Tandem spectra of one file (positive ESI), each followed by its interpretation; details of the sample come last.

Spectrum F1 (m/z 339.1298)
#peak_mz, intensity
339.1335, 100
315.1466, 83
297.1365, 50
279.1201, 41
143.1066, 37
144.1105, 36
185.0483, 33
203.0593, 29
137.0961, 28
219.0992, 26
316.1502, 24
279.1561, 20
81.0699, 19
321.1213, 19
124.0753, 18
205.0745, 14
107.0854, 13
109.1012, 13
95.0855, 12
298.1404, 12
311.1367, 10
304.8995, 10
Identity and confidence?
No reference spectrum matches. No confident formula. Fragments with one fitting formula: 137.0961 C9H13O+, 109.1012 C8H13+, 107.0854 C8H11+, 95.0855 C7H11+, 81.0699 C6H9+. RT 258 s.

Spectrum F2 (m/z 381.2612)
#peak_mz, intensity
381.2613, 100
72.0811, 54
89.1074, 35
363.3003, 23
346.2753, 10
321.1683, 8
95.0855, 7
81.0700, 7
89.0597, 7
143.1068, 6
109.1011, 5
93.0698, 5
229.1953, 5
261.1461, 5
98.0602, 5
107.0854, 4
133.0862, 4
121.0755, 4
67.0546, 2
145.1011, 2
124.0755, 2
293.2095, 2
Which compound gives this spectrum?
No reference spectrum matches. No confident formula. Fragments with one fitting formula: 143.1068 C8H15O2+, 121.0755 C7H9N2+, 109.1011 C8H13+, 107.0854 C8H11+, 98.0602 C5H8NO+, 95.0855 C7H11+, 93.0698 C7H9+, 89.1074 C4H13N2+, 89.0597 C4H9O2+, 81.0700 C6H9+, 72.0811 C4H10N+. RT 258 s.

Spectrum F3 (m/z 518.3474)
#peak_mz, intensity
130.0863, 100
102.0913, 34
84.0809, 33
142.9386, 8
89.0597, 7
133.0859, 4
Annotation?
Tentative composition C30H48NO6+. A better scan would help confirm this. Estimated probability 0.89. RT 262 s.
Peak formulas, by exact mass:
- m/z 130.0863 C6H12NO2+
- m/z 102.0913 C5H12NO+
- m/z 84.0809 C5H10N+

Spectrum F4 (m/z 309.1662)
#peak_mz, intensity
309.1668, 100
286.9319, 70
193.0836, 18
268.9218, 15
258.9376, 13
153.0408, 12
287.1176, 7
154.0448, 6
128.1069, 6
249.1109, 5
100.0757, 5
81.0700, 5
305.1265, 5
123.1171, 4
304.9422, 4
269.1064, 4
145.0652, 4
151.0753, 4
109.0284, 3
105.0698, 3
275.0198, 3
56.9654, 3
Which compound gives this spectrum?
Tentative composition C12H25N2O7+. This spectrum alone may not be enough to confirm it. RT 263 s.

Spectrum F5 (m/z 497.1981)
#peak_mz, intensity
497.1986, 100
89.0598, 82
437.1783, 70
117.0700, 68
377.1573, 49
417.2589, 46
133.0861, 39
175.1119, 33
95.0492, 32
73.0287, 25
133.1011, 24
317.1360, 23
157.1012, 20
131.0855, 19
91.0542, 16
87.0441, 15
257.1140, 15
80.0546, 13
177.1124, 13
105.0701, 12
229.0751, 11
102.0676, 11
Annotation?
Tentative composition C22H34NaO11+. Estimated probability 0.56. RT 269 s.
Peak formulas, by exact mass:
- m/z 497.1986 precursor
- m/z 437.1783 C20H30NaO9+
- m/z 377.1573 C18H26NaO7+
- m/z 317.1360 C16H22NaO5+
- m/z 257.1140 C14H18NaO3+
- m/z 177.1124 C8H17O4+
- m/z 175.1119 C12H15O+
- m/z 157.1012 C12H13+
- m/z 131.0855 C10H11+
- m/z 117.0700 C9H9+
- m/z 105.0701 C8H9+
- m/z 95.0492 C6H7O+
- m/z 91.0542 C7H7+
- m/z 89.0598 C4H9O2+
- m/z 87.0441 C4H7O2+
- m/z 73.0287 C3H5O2+

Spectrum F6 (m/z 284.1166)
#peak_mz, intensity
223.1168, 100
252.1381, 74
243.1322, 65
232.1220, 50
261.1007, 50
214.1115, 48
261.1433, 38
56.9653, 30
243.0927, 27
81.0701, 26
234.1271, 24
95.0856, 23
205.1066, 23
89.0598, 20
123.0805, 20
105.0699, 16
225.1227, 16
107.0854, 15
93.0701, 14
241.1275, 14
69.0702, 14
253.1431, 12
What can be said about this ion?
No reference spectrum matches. No confident formula. Fragments with one fitting formula: 123.0805 C8H11O+, 107.0854 C8H11+, 105.0699 C8H9+, 95.0856 C7H11+, 93.0701 C7H9+, 89.0598 C4H9O2+, 81.0701 C6H9+, 69.0702 C5H9+. Commonly read as 89.0598 (polyethylene glycol unit), though other structures fit. RT 272 s.

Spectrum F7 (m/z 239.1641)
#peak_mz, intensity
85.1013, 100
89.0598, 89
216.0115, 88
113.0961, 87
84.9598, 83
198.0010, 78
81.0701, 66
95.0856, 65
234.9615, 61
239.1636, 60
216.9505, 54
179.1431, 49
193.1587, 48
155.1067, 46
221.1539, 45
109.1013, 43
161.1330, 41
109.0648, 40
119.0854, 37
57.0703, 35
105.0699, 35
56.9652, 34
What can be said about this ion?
Ion C14H23O3+, likely [M+H]+ of C14H22O3; structure open. Estimated probability 0.84. RT 273 s.
Peak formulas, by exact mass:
- m/z 239.1636 precursor
- m/z 221.1539 C14H21O2+
- m/z 193.1587 C13H21O+
- m/z 179.1431 C12H19O+
- m/z 161.1330 C12H17+
- m/z 155.1067 C9H15O2+
- m/z 119.0854 C9H11+
- m/z 113.0961 C7H13O+
- m/z 109.1013 C8H13+
- m/z 109.0648 C7H9O+
- m/z 105.0699 C8H9+
- m/z 95.0856 C7H11+
- m/z 85.1013 C6H13+
- m/z 81.0701 C6H9+
- m/z 57.0703 C4H9+

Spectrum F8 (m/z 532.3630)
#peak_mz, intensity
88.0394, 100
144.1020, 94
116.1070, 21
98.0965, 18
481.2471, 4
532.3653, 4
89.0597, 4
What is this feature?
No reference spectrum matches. Formula candidates: C31H50NO6+ 0.85. If C31H50NO6+: fragments: 144.1020 C7H14NO2+, 116.1070 C6H14NO+, 98.0965 C6H12N+, 88.0394 C3H6NO2+. RT 275 s.

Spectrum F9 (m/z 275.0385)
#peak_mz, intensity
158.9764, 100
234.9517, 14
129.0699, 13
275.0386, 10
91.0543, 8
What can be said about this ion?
Tentative composition C16H13Cl2+. Estimated probability 0.80. RT 279 s.
Peak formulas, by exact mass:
- m/z 275.0386 precursor
- m/z 158.9764 C7H5Cl2+
- m/z 129.0699 C10H9+
- m/z 91.0543 C7H7+

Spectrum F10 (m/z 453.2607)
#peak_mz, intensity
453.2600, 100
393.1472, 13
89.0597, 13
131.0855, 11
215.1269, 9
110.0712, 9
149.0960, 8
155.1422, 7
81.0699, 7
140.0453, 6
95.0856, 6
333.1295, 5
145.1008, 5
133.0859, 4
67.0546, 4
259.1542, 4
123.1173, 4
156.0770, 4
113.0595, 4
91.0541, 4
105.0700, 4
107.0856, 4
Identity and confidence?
Ion C26H38NaO5+, likely [M+Na]+ of C26H38O5; structure open. Another ion of the same compound would help confirm this. Estimated probability 0.75. RT 279 s.
Peak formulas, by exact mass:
- m/z 453.2600 precursor
- m/z 259.1542 C13H23O5+
- m/z 215.1269 C11H19O4+
- m/z 155.1422 C10H19O+
- m/z 149.0960 C10H13O+
- m/z 145.1008 C11H13+
- m/z 131.0855 C10H11+
- m/z 123.1173 C9H15+
- m/z 113.0595 C6H9O2+
- m/z 107.0856 C8H11+
- m/z 105.0700 C8H9+
- m/z 95.0856 C7H11+
- m/z 91.0541 C7H7+
- m/z 81.0699 C6H9+
- m/z 67.0546 C5H7+

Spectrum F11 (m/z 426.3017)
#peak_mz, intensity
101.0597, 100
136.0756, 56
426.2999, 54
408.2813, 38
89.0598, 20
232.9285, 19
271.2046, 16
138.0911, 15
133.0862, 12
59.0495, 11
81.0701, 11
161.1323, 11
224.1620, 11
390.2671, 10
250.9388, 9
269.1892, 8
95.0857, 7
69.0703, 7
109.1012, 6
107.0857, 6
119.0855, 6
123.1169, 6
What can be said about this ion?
Ion C27H40NO3+, likely [M+H]+ of C27H39NO3; structure open. A better scan would help confirm this. Estimated probability 0.71. RT 279 s.
Candidates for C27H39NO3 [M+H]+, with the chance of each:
- 0.11 Cc1cnc(C(C)C2CCC3C4CC(=O)C5CC(O)CCC5(C)C4CCC23C)c(O)c1
- 0.03 Cc1cnc(C(C)C2C(O)CC3C4CC=C5CC(O)CCC5(C)C4CCC32C)c(O)c1 (in silico)
- 0.86 something else
Peak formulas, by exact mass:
- m/z 426.2999 precursor
- m/z 271.2046 C19H27O+
- m/z 269.1892 C19H25O+
- m/z 161.1323 C12H17+
- m/z 138.0911 C8H12NO+
- m/z 136.0756 C8H10NO+
- m/z 123.1169 C9H15+
- m/z 119.0855 C9H11+
- m/z 109.1012 C8H13+
- m/z 107.0857 C8H11+
- m/z 101.0597 C5H9O2+
- m/z 95.0857 C7H11+
- m/z 81.0701 C6H9+
- m/z 69.0703 C5H9+
- m/z 59.0495 C3H7O+

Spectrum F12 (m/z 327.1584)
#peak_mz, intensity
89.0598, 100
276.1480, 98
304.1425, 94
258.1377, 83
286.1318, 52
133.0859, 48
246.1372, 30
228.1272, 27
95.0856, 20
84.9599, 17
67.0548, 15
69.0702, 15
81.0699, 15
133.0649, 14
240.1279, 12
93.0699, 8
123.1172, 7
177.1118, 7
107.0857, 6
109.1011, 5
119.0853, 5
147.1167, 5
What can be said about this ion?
Tentative composition C20H23O4+. This spectrum alone may not be enough to confirm it. RT 281 s.

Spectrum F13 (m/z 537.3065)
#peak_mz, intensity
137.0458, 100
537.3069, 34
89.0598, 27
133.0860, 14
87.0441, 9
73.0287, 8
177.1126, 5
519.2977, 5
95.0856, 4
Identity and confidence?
Tentative composition C24H50NaO9S+. This spectrum alone may not be enough to confirm it. RT 284 s.

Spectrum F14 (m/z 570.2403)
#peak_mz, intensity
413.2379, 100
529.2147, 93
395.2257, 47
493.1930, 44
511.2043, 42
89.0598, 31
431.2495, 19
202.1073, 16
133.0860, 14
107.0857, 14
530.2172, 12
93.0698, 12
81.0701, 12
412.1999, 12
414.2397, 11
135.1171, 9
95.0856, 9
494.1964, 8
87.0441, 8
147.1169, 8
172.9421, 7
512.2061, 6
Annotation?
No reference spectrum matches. No confident formula. Fragments with one fitting formula: 147.1169 C11H15+, 135.1171 C10H15+, 107.0857 C8H11+, 95.0856 C7H11+, 93.0698 C7H9+, 89.0598 C4H9O2+, 87.0441 C4H7O2+, 81.0701 C6H9+. Commonly read as 89.0598 (polyethylene glycol unit), though other structures fit. RT 290 s.

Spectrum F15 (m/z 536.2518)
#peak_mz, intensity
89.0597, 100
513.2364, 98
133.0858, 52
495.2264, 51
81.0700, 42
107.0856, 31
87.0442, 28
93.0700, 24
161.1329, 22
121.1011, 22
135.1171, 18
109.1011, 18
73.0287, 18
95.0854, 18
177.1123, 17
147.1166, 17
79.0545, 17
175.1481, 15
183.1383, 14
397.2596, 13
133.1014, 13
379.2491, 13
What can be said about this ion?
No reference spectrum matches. No confident formula. Fragments with one fitting formula: 161.1329 C12H17+, 147.1166 C11H15+, 135.1171 C10H15+, 121.1011 C9H13+, 109.1011 C8H13+, 107.0856 C8H11+, 95.0854 C7H11+, 93.0700 C7H9+, 89.0597 C4H9O2+, 87.0442 C4H7O2+, 81.0700 C6H9+, 79.0545 C6H7+, 73.0287 C3H5O2+. Commonly read as 89.0597 (polyethylene glycol unit), though other structures fit. RT 292 s.

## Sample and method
Organism or sample type: Homo sapiens
Instrument: Q Exactive
Study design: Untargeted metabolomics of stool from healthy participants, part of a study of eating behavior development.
Sample metadata: method: C18 RP-UHPLC, Q Exactive, positive mode; extract: ethanol-water (9:1); material: stool; clinical group: healthy
Data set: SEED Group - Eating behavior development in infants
